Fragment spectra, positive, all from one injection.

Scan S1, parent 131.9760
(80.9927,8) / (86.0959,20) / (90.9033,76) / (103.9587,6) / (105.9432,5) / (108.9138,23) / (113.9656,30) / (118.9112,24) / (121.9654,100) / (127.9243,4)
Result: Reads as inorganic or metal-containing ion. Estimated probability 0.80. It comes off at 6.2 min.

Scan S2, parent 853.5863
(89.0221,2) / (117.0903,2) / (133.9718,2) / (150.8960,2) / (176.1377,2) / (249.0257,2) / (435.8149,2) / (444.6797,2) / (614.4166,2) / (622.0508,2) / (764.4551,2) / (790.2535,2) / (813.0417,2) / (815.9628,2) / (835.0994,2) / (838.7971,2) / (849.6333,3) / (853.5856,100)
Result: Best ion formula, uncertain: C42H86NaO15+. This ion alone may not settle the call. It comes off at 6.1 min.

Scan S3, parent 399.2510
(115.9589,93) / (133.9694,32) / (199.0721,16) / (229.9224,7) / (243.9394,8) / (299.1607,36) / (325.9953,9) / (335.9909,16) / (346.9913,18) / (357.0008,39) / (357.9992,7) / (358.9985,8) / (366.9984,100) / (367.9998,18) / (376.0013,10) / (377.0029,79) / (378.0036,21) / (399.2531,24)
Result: Composition C18H40O7P+; not identified further. A better scan would help confirm this. Much of the strong signal is not assigned to this ion. It comes off at 6.1 min.

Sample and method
Source given for the study: Homo sapiens
Instrument: maXis
Study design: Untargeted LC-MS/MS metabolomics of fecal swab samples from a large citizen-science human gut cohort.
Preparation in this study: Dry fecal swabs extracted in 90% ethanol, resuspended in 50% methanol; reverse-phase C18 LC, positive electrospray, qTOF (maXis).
Data set: AmericanGut3K dataset
Tags: Fecal
Accession: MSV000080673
